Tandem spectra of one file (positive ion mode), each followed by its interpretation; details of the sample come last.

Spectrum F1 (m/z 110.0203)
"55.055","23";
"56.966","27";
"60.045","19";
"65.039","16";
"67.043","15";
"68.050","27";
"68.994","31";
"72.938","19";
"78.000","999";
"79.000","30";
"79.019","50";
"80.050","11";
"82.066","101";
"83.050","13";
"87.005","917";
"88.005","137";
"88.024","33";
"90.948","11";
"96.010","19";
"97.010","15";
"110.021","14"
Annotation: Formula: undetermined. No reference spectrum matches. Observed at 685 s.

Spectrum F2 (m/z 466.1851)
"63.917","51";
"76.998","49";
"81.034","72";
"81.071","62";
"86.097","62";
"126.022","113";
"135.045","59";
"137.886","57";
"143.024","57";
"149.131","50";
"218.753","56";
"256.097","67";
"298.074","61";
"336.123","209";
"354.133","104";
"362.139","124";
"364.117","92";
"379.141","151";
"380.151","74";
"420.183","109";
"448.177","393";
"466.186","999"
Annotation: Neutral losses: H2O to 448.177. Fragments with one fitting formula: 86.097 C5H12N+, 81.034 C5H5O+. Commonly read as 86.097 (leucine or isoleucine immonium), though other structures fit. Formula: undetermined. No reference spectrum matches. Observed at 691 s.

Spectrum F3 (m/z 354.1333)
"81.034","82" = C5H5O+;
"86.097","126" = C5H12N+;
"116.071","125" = C5H10NO2+;
"137.061","143" = C8H9O2+;
"177.128","149";
"183.081","342" = C13H11O+;
"210.093","99" = C14H12NO+;
"211.076","84" = C14H11O2+;
"246.111","81";
"252.141","298";
"258.864","100";
"265.045","86";
"280.102","115";
"280.134","999" = C18H18NO2+ loss of C2H2O3;
"281.138","72";
"294.078","182" = C17H12NO4+ loss of C3H8O;
"294.245","107";
"308.160","336";
"308.903","185";
"336.128","119";
"337.154","102";
"354.136","842" = C20H20NO5+ precursor
Annotation: Tentative composition C20H20NO5+. This ion alone may not settle the call. Estimated probability 0.71. Observed at 684 s.

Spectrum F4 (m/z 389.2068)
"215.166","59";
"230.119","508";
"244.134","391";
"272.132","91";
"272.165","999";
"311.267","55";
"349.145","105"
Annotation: Tentative formulas, best first: C21H29N2O5+ (77% of fragment height). The first would be C21H28N2O5 as [M+H]+. Under C21H29N2O5+: peaks explained: 272.165 C17H22NO2+, 244.134 C15H18NO2+, 230.119 C14H16NO2+. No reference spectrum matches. Observed at 685 s.

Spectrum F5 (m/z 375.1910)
"77.909","21";
"86.097","32";
"109.102","29";
"137.061","23";
"142.812","22";
"154.087","52" = C8H12NO2+;
"156.033","25";
"175.071","21";
"216.103","36";
"227.136","28";
"230.118","116" = C14H16NO2+;
"233.869","22";
"242.155","999" = C16H20NO+;
"257.114","34";
"267.088","33";
"334.176","185";
"351.187","44";
"352.188","146";
"353.216","39"
Annotation: Ion C20H27N2O5+, likely [M+H]+ of C20H26N2O5; structure open. Estimated probability 0.72. Observed at 689 s.
Candidates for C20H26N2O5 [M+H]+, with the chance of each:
- CC1CC2C(CC(=O)N2Cc2ccccc2)C1CNC(=O)COCC(=O)O (13%)
- CC(C=CC(=O)NC(CO)C(=O)O)=CC(C)C(=O)c1ccc(N(C)C)cc1 (3%)
- other (84%)

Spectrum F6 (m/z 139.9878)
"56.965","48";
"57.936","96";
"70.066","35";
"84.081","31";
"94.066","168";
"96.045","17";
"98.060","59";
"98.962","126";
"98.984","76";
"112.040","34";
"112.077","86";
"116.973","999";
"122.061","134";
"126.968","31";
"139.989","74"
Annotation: Formula: undetermined. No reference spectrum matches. Observed at 682 s.

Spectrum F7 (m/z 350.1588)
"55.055","629" = C4H7+;
"57.034","148" = C3H5O+;
"67.055","253" = C5H7+;
"71.086","425" = C5H11+;
"81.034","145" = C5H5O+;
"81.071","458" = C6H9+;
"83.086","999" = C6H11+;
"99.081","273" = C6H11O+;
"109.102","190" = C8H13+;
"135.044","279" = C8H7O2+;
"149.133","146" = C11H17+;
"176.108","158" = C11H14NO+;
"177.055","136" = C10H9O3+;
"229.076","352";
"251.097","141";
"267.066","181";
"269.107","361";
"304.157","157";
"307.121","251";
"309.078","141";
"332.151","360" = C18H22NO5+ loss of H2O;
"333.173","325"
Annotation: Ion C18H24NO6+, likely [M+H]+ of C18H23NO6; structure open. Estimated probability 0.83. Observed at 686 s.

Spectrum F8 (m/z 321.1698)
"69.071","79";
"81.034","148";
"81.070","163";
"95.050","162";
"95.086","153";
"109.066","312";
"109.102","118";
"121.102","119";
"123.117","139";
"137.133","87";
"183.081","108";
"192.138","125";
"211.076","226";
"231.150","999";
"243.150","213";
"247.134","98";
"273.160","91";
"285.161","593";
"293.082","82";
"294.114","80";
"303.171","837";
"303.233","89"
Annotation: Tentative composition C18H25O5+. This scan alone may not settle the call. Observed at 680 s.

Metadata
Source given for the study: cereal vinegar sediment (food)
Mass spectrometer: Q Exactive HF-X
Method: positive mode, HSS T3, Q Exactive HF-X
Material: cereal vinegar sediment
Extract: 80% methanol
Data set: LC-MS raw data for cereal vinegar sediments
